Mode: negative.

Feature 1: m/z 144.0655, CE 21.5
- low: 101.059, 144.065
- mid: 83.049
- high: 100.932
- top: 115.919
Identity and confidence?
Reads as inorganic or metal-containing ion. Estimated probability 0.80. Elutes at 881 s.

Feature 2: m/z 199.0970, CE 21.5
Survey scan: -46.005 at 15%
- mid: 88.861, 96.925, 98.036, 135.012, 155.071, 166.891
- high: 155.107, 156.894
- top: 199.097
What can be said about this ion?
Precursor loses CO2 to 155.107. Elutes at 876 s.

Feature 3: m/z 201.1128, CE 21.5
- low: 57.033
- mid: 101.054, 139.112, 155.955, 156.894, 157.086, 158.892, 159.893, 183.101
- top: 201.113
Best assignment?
The ion is C10H17O4-. The spectrum may be mixed. Elutes at 877 s.

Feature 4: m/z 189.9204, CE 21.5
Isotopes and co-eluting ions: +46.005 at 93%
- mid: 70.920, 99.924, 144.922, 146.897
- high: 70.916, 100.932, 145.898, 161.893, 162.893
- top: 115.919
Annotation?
Reads as inorganic or metal-containing ion. Estimated probability 0.80. Elutes at 890 s.

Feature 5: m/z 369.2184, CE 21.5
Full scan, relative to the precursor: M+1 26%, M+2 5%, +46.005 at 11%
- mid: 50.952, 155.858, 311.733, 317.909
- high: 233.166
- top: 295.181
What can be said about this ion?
Best ion formula, uncertain: C22H29N2O3-. This scan alone may not settle the call. Estimated probability 0.79. Elutes at 883 s.
Fragment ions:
233.166 = C14H21N2O-
295.181 = C19H23N2O- (loss of C3H6O2)

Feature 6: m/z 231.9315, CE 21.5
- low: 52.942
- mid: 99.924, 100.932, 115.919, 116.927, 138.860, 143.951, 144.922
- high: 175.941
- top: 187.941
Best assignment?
Reads as inorganic or metal-containing ion. Estimated probability 0.80. Elutes at 877 s.

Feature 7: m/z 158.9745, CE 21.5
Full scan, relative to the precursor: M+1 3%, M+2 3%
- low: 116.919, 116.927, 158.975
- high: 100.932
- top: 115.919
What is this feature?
Reads as inorganic or metal-containing ion. Estimated probability 0.80. Elutes at 882 s.

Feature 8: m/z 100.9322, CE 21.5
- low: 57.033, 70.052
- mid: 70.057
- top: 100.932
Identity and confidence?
Reads as inorganic or metal-containing ion. This scan alone may not settle the call. Estimated probability 0.78. Elutes at 884 s.

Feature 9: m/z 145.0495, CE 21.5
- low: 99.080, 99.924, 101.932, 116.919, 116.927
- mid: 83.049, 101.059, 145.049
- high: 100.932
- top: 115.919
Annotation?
Reads as inorganic or metal-containing ion. Estimated probability 0.80. The spectrum may be mixed. Elutes at 886 s.

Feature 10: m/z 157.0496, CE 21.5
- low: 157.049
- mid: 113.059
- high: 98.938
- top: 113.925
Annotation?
Reads as inorganic or metal-containing ion. Estimated probability 0.80. The spectrum may be mixed. Elutes at 882 s.

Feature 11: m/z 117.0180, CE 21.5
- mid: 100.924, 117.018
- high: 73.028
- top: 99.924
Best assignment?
Reads as inorganic or metal-containing ion. Estimated probability 0.80. The spectrum may be mixed. Elutes at 887 s.

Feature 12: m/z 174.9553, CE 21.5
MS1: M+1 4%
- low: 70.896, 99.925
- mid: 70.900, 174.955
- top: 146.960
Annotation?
Reads as inorganic or metal-containing ion. Estimated probability 0.80. Elutes at 888 s.

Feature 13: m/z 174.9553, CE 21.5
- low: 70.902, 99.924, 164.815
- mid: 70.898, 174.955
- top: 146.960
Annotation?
Reads as inorganic or metal-containing ion. This scan alone may not settle the call. Estimated probability 0.78. Elutes at 878 s.

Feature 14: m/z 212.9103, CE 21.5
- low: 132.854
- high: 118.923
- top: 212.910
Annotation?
Reads as inorganic or metal-containing ion. This scan alone may not settle the call. Estimated probability 0.78. Elutes at 883 s.

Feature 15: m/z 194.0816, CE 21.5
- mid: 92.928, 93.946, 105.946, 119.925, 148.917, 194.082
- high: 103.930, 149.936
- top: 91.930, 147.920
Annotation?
Reads as inorganic or metal-containing ion. Estimated probability 0.80. The spectrum may be mixed. Elutes at 879 s.

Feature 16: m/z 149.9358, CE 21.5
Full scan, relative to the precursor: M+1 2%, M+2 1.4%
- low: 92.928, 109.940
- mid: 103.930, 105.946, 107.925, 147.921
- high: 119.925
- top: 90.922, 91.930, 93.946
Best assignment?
Reads as inorganic or metal-containing ion. Estimated probability 0.80. Elutes at 885 s.

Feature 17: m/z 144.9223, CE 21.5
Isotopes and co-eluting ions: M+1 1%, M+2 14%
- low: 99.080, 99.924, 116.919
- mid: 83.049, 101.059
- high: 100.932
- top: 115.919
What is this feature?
Reads as inorganic or metal-containing ion. Estimated probability 0.80. Elutes at 890 s.

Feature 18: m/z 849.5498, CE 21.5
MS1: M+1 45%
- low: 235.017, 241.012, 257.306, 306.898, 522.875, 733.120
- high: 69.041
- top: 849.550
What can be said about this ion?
Best ion formula, uncertain: C44H82O13P-. This scan alone may not settle the call. Elutes at 889 s.

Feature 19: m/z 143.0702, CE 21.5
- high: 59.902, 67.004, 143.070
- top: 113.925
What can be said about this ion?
Reads as inorganic or metal-containing ion. This scan alone may not settle the call. Estimated probability 0.78. The spectrum may be mixed. Elutes at 886 s.

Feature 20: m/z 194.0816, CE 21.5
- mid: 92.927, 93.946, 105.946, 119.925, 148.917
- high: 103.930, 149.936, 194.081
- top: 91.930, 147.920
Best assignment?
Reads as inorganic or metal-containing ion. Estimated probability 0.80. The spectrum may be mixed. Elutes at 890 s.

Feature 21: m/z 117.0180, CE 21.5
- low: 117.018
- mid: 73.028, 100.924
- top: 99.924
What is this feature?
Reads as inorganic or metal-containing ion. Estimated probability 0.80. The spectrum may be mixed. Elutes at 877 s.

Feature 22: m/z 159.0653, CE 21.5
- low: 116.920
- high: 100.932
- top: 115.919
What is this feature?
Reads as inorganic or metal-containing ion. Estimated probability 0.80. The spectrum may be mixed. Elutes at 882 s.

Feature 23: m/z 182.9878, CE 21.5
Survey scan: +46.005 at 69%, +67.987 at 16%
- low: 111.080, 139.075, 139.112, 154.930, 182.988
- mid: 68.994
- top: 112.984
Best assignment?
Reads as inorganic or metal-containing ion. This scan alone may not settle the call. Estimated probability 0.78. Elutes at 885 s.

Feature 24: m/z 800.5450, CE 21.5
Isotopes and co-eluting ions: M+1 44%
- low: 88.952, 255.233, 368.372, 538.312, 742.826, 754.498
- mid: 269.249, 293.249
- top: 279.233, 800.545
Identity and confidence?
Probably PS 37:2, C43H80NO10P, as [M-H]-. Estimated probability 0.80. Elutes at 880 s.
Fragment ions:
255.233 = C16H31O2-
269.249 = C17H33O2-
279.233 = C18H31O2-
293.249 = C19H33O2-
800.545 = C43H79NO10P- (precursor)

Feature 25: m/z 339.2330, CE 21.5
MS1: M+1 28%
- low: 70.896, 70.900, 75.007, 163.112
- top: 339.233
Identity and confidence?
The ion is C23H31O2-. Elutes at 885 s.

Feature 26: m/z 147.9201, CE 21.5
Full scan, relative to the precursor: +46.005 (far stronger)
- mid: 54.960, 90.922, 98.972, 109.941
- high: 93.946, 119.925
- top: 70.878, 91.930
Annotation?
Reads as inorganic or metal-containing ion. Estimated probability 0.80. Elutes at 880 s.

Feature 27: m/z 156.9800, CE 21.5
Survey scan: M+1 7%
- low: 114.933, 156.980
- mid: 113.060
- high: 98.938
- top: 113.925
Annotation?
Reads as inorganic or metal-containing ion. Estimated probability 0.80. Elutes at 885 s.

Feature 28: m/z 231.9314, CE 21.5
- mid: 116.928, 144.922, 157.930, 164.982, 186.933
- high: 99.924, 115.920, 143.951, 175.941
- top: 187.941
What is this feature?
Reads as inorganic or metal-containing ion. Estimated probability 0.80. Elutes at 887 s.

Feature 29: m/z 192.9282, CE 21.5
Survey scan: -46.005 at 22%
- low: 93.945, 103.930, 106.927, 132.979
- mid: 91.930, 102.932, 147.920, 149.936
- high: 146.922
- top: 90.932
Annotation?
Reads as inorganic or metal-containing ion. Estimated probability 0.80. Elutes at 885 s.

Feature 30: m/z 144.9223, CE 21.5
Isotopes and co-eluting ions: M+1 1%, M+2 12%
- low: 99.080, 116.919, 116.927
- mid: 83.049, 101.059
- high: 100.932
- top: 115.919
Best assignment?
Reads as inorganic or metal-containing ion. Estimated probability 0.80. Elutes at 879 s.

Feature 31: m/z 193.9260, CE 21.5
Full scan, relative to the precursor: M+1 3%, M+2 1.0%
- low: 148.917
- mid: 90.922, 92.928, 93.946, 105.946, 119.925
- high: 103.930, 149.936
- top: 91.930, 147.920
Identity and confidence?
Reads as inorganic or metal-containing ion. Estimated probability 0.80. Elutes at 882 s.

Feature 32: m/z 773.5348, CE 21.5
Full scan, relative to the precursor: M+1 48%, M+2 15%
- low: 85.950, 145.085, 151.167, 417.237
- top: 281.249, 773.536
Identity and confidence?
C42H78O10P-; most likely C42H79O10P as [M-H]-. No structure assigned. Class: Glycerophospholipids. Estimated probability 0.76. Elutes at 889 s.
Fragment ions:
281.249 = C18H33O2-
773.536 = C42H78O10P- (precursor)

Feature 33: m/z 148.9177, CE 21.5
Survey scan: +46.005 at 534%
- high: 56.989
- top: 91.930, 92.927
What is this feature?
Reads as inorganic or metal-containing ion. This scan alone may not settle the call. Estimated probability 0.78. Elutes at 888 s.

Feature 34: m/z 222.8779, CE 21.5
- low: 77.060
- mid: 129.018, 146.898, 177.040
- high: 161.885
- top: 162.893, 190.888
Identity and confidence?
Reads as inorganic or metal-containing ion. Estimated probability 0.80. Elutes at 881 s.

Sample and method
Organism: Solanum lycopersicum
Acquired on: Thermo Q Exactive Plus Orbitrap
Preparation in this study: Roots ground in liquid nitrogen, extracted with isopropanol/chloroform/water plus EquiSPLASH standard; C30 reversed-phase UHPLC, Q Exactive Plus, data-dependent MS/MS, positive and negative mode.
Treatment: control (no waterlogging)
Material: roots
Strain: Moneymaker
Method: C30 reversed phase, negative mode
Extract: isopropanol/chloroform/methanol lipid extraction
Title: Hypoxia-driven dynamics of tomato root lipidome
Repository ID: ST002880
